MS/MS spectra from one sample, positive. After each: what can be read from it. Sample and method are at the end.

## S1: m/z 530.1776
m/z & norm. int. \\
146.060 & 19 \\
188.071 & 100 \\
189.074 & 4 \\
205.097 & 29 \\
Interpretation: Formula candidates: C25H28N3O10+, score 0.10. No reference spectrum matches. RT 0.9 min.

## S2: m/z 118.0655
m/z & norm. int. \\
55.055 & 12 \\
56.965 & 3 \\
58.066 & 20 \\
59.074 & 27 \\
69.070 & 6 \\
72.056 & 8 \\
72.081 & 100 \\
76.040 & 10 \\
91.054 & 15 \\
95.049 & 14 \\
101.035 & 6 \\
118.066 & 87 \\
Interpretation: Tentative composition C8H8N+. RT 0.9 min.

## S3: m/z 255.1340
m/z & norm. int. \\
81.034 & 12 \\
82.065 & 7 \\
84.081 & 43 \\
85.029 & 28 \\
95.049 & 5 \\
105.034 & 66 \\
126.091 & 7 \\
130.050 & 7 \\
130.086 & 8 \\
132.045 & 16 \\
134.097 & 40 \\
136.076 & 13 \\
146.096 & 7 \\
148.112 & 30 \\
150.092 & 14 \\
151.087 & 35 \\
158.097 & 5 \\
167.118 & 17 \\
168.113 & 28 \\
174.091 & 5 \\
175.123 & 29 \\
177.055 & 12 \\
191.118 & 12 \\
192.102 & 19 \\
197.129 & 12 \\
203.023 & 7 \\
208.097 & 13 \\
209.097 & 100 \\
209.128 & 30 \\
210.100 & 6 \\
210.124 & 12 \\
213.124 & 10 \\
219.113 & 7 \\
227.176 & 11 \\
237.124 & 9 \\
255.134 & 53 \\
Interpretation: Likely formula C12H18N2O4 ([M+H]+, ion C12H19N2O4+). RT 0.9 min.
Structure candidates for C12H18N2O4 [M+H]+, most likely first: pyrraline, NC(CCCCn1c(C=O)ccc1CO)C(=O)O (24%); not listed (76%)
Fragment ions: 81.034 C5H5O+; 82.065 C5H8N+; 84.081 C5H10N+; 85.029 C4H5O2+; 95.049 C6H7O+; 105.034 C7H5O+; 126.091 C7H12NO+; 130.050 C5H8NO3+; 130.086 C6H12NO2+; 132.045 C8H6NO+; 134.097 C9H12N+; 136.076 C8H10NO+; 146.096 C10H12N+; 148.112 C10H14N+; 150.092 C9H12NO+; 151.087 C8H11N2O+; 158.097 C11H12N+ (CH7NO4 lost); 167.118 C9H15N2O+ (C3H4O3 lost); 174.091 C11H12NO+ (CH7NO3 lost); 175.123 C11H15N2+ (CH4O4 lost); 177.055 C10H9O3+ (C2H10N2O lost); 191.118 C11H15N2O+ (CH2O2 + H2O lost); 192.102 C11H14NO2+ (CH5NO2 lost); 197.129 C10H17N2O2+ (C2H2O2 lost); 208.097 C11H14NO3+ (CH5NO lost); 213.124 C10H17N2O3+ (C2H2O lost); 219.113 C12H15N2O2+ (2 H2O lost); 237.124 C12H17N2O3+ (H2O lost); 255.134 precursor

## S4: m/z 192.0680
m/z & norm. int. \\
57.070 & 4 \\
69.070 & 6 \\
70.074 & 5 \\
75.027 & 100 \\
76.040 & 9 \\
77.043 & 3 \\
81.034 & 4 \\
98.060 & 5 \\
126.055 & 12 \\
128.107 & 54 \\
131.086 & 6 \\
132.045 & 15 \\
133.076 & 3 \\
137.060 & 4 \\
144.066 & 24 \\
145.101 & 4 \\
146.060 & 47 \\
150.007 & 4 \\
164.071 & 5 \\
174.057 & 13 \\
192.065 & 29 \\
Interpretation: Tentative composition C7H14NO3S+. This scan alone may not settle the call. RT 0.9 min.
Structure candidates for C7H13NO3S [M+H]+, most likely first: N-acetyl-dl-methionine, CSCCC(NC(C)=O)C(=O)O (49%); not listed (51%)
Fragment ions: 69.070 C5H9+; 75.027 C3H7S+; 76.040 C2H6NO2+; 81.034 C5H5O+; 98.060 C5H8NO+ (C2H6O2S lost); 126.055 C6H8NO2+ (CH6OS lost); 128.107 C7H14NO+ (O2S lost); 144.066 C6H10NO3+ (CH4S lost)

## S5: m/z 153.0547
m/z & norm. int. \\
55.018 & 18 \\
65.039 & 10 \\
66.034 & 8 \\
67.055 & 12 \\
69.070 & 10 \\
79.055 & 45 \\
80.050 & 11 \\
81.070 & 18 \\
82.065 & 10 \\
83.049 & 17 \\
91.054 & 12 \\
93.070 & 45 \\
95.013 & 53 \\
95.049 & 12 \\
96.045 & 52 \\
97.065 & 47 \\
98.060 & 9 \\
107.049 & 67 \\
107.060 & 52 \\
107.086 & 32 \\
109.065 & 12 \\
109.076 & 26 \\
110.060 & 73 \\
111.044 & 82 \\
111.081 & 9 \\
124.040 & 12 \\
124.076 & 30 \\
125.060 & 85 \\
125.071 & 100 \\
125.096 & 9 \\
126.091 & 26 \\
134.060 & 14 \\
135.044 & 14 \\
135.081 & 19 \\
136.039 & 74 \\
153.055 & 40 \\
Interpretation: Composition C8H9O3+; not identified further. RT 0.9 min.
Structure candidates for C8H8O3 [M+H]+, most likely first: Tetrahydrophthalic anhydride, O=C1OC(=O)C2CC=CCC12 (25%); 9-methylidene-3,7-dioxatricyclo[4.3.0.02,4]nonan-8-one, C=C1C(=O)OC2CC3OC3C12 (5%); 3a,4,5,7a-tetrahydro-2-benzofuran-1,3-dione, O=C1OC(=O)C2CCC=CC12 (5%); not listed (65%)
Fragment ions: 55.018 C3H3O+ (C5H6O2 lost); 65.039 C5H5+ (C3H4O3 lost); 67.055 C5H7+ (C3H2O3 lost); 69.070 C5H9+ (C3O3 lost); 79.055 C6H7+ (C2H2O3 lost); 81.070 C6H9+ (C2O3 lost); 83.049 C5H7O+ (C3H2O2 lost); 91.054 C7H7+ (CH2O3 lost); 95.013 C5H3O2+ (C3H6O lost); 95.049 C6H7O+ (C2H2O2 lost); 97.065 C6H9O+ (C2O2 lost); 107.049 C7H7O+ (CH2O2 lost); 111.044 C6H7O2+ (C2H2O lost); 125.060 C7H9O2+ (CO lost); 135.044 C8H7O2+ (H2O lost); 153.055 precursor

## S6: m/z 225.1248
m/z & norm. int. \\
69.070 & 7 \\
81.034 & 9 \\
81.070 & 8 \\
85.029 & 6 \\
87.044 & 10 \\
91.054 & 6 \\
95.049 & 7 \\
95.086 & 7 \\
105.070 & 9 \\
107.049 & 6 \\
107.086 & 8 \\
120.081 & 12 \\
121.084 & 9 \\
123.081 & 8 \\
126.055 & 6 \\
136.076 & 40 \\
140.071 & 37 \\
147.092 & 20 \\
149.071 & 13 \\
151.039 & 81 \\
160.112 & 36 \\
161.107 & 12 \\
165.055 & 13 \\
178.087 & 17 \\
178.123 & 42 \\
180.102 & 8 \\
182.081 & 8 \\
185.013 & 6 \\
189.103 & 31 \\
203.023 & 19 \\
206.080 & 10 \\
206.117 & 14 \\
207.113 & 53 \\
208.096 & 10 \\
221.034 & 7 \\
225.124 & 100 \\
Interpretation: Tentative composition C11H17N2O3+. This scan alone may not settle the call. RT 0.9 min.
Fragment ions: 69.070 C5H9+; 81.034 C5H5O+; 81.070 C6H9+; 85.029 C4H5O2+; 87.044 C4H7O2+; 91.054 C7H7+; 95.049 C6H7O+; 95.086 C7H11+; 105.070 C8H9+; 107.049 C7H7O+; 107.086 C8H11+; 120.081 C8H10N+; 123.081 C8H11O+; 126.055 C6H8NO2+ (C5H9NO lost); 136.076 C8H10NO+ (C3H7NO2 lost); 140.071 C7H10NO2+ (C4H7NO lost); 147.092 C9H11N2+ (C2H6O3 lost); 149.071 C8H9N2O+ (C3H8O2 lost); 151.039 C8H7O3+ (C3H10N2 lost); 161.107 C10H13N2+ (CH2O2 + H2O lost); 165.055 C9H9O3+ (C2H8N2 lost); 178.087 C10H12NO2+ (CH5NO lost); 180.102 C10H14NO2+ (CH3NO lost); 182.081 C9H12NO3+ (C2H5N lost); 189.103 C11H13N2O+ (2 H2O lost); 207.113 C11H15N2O2+ (H2O lost); 208.096 C11H14NO3+ (NH3 lost); 225.124 precursor

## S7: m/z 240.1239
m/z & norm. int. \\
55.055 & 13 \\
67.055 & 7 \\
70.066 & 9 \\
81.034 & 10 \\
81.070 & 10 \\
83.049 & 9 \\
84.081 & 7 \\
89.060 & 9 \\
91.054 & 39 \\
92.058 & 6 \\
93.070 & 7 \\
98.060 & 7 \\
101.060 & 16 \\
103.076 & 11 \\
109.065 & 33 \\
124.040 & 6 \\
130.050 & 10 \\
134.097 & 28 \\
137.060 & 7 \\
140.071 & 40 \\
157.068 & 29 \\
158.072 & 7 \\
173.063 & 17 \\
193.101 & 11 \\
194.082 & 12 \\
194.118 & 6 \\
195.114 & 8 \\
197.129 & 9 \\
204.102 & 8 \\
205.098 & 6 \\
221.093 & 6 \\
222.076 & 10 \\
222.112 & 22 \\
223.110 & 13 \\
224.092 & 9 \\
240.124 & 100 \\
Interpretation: Tentative composition C12H18NO4+. RT 1.0 min.
Structure candidates, most likely first: CCCN1C(=O)C2C3CC(C(O)C3O)C2C1=O as [M+H]+ (14%); C=C(C)C(=O)OC1COC(=O)C23CCC12C3 as [M+NH4]+ (7%); C=C(C)C(=O)OC1C2CC3C(=O)OC1C3C2 as [M+NH4]+ (6%); not listed (73%)
Fragment ions: 55.055 C4H7+; 67.055 C5H7+; 70.066 C4H8N+; 81.034 C5H5O+; 81.070 C6H9+; 83.049 C5H7O+; 84.081 C5H10N+; 89.060 C4H9O2+; 91.054 C7H7+; 93.070 C7H9+; 98.060 C5H8NO+; 101.060 C5H9O2+; 103.076 C5H11O2+; 109.065 C7H9O+; 124.040 C6H6NO2+; 130.050 C5H8NO3+; 134.097 C9H12N+; 137.060 C8H9O2+; 140.071 C7H10NO2+; 194.082 C10H12NO3+ (C2H6O lost); 194.118 C11H16NO2+ (CH2O2 lost); 204.102 C12H14NO2+ (2 H2O lost); 222.112 C12H16NO3+ (H2O lost); 224.092 C11H14NO4+ (CH4 lost); 240.124 precursor

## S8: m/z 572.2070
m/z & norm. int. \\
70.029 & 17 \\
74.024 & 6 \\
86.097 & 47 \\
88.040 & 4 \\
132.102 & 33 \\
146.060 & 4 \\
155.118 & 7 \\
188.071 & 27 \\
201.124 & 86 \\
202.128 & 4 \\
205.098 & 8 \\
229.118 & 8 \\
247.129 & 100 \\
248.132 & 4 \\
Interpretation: By mass alone: 132.102 C6H14NO2+, 86.097 C5H12N+, 74.024 C2H4NO2+, 70.029 C3H4NO+. Formula candidates: C28H34N3O8S+, score 0.08. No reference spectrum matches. RT 1.0 min.

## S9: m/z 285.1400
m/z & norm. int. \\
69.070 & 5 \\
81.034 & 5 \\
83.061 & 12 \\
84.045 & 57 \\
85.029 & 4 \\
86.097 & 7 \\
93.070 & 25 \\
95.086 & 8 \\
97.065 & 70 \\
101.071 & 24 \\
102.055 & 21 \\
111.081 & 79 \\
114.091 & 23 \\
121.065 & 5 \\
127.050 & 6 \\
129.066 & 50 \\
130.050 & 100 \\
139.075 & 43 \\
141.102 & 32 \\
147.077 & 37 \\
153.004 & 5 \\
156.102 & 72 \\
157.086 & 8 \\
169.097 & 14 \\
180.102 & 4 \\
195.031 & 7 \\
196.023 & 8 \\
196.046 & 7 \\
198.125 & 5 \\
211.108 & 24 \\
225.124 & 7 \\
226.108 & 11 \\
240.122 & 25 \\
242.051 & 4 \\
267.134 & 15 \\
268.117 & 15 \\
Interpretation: By mass alone: 156.102 C8H14NO2+, 147.077 C5H11N2O3+, 129.066 C5H9N2O2+, 127.050 C5H7N2O2+, 102.055 C4H8NO2+, 101.071 C4H9N2O+, 95.086 C7H11+, 93.070 C7H9+, 86.097 C5H12N+, 84.045 C4H6NO+, 83.061 C4H7N2+, 81.034 C5H5O+, 69.070 C5H9+. No confident formula. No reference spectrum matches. RT 1.0 min.

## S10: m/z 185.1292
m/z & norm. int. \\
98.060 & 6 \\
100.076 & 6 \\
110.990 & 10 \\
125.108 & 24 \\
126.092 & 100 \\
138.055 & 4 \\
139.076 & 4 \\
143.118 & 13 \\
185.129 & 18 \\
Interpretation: Likely formula C9H16N2O2 ([M+H]+, ion C9H17N2O2+). RT 1.0 min.
Structure candidates for C9H16N2O2 [M+H]+, most likely first: N-[3-(2-oxopyrrolidin-1-yl)propyl]acetamide, CC(=O)NCCCN1CCCC1=O (13%); not listed (87%)
Fragment ions: 98.060 C5H8NO+ (C4H9NO lost); 100.076 C5H10NO+ (C4H7NO lost); 125.108 C7H13N2+ (C2H4O2 lost); 126.092 C7H12NO+ (C2H5NO lost); 139.076 C8H11O2+ (CH6N2 lost); 143.118 C7H15N2O+ (C2H2O lost); 185.129 precursor

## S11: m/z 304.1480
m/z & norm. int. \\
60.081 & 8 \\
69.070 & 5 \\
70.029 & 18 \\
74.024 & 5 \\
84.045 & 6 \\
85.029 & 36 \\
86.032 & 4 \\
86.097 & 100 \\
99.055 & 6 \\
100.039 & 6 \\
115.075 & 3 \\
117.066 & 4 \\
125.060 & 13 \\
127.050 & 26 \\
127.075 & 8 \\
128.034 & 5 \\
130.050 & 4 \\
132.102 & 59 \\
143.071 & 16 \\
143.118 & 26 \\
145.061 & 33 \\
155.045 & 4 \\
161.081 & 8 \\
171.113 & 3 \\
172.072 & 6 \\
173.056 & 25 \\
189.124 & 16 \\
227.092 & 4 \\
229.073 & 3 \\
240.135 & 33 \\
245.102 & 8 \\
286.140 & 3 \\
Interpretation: By mass alone: 100.039 C4H6NO2+, 99.055 C4H7N2O+, 86.097 C5H12N+, 85.029 C4H5O2+, 84.045 C4H6NO+, 70.029 C3H4NO+, 69.070 C5H9+, 60.081 C3H10N+. Formula candidates: C17H23NO2P+, score 0.28. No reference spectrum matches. RT 1.0 min.

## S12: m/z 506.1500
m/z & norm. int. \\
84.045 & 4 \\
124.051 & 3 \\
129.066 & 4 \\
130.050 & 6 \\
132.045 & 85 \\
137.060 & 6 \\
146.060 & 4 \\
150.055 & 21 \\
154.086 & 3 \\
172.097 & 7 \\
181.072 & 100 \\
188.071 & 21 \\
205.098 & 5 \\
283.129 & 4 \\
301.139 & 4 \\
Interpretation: Tentative composition C21H24N5O10+. RT 1.0 min.
Structure candidates for C21H23N5O10 [M+H]+, most likely first: Cn1c(=O)c2c(ncn2CNc2ccccc2C(=O)OC2OC(C(=O)O)C(O)C(O)C2O)n(C)c1=O (in silico) (16%); not listed (84%)
Fragment ions: 84.045 C4H6NO+; 130.050 C5H8NO3+; 132.045 C8H6NO+; 137.060 C8H9O2+; 146.060 C9H8NO+; 150.055 C8H8NO2+; 172.097 C8H14NO3+; 181.072 C7H9N4O2+; 188.071 C11H10NO2+; 205.098 C11H13N2O2+

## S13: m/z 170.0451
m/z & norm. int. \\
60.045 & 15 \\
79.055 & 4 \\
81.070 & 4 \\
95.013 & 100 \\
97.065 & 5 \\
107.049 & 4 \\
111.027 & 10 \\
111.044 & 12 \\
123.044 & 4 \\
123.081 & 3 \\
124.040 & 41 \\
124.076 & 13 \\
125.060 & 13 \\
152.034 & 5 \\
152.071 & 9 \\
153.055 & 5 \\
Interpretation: [M+H]+ of C7H7NO4; best candidate, uncertain: N-(2-furoyl)glycine, O=C(O)CNC(=O)c1ccco1. RT 1.0 min.
Structure candidates for C7H7NO4 [M+H]+, most likely first: N-(2-furoyl)glycine, O=C(O)CNC(=O)c1ccco1 (58%); not listed (42%)
Fragment ions: 95.013 C5H3O2+ (C2H5NO2 lost); 111.044 C6H7O2+ (CHNO2 lost); 124.040 C6H6NO2+ (CH2O2 lost); 152.034 C7H6NO3+ (H2O lost)

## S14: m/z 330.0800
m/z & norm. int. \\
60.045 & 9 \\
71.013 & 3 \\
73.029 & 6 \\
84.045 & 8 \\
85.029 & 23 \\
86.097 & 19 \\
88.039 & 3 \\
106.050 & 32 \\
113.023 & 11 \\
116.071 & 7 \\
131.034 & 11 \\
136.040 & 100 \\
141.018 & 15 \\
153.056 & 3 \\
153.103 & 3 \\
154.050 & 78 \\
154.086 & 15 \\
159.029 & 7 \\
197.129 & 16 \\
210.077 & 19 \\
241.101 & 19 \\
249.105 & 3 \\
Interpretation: Tentative composition C13H16NO9+. RT 1.0 min.
Fragment ions: 60.045 C2H6NO+; 73.029 C3H5O2+; 84.045 C4H6NO+; 85.029 C4H5O2+; 86.097 C5H12N+; 106.050 C3H8NO3+; 113.023 C5H5O3+; 116.071 C5H10NO2+; 131.034 C5H7O4+; 136.040 C7H6NO2+; 141.018 C6H5O4+; 154.050 C7H8NO3+; 154.086 C8H12NO2+; 159.029 C6H7O5+; 210.077 C10H12NO4+

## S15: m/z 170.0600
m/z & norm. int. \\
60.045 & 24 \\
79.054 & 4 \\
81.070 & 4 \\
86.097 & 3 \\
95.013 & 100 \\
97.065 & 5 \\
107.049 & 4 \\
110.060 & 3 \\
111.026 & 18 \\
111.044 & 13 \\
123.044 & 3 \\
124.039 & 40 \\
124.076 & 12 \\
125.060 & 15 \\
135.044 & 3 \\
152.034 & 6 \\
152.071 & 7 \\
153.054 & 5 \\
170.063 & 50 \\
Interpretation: Tentative composition C11H8NO+. Some main peaks are unassigned, so the spectrum may be mixed. RT 1.0 min.

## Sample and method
Organism or sample type: Homo sapiens
MS platform: Q Exactive
Material: urine
Extract: methanol
Method: C18 positive ESI, Q Exactive
Clinical group: healthy
Study: Amerindians UrbanizationGradient
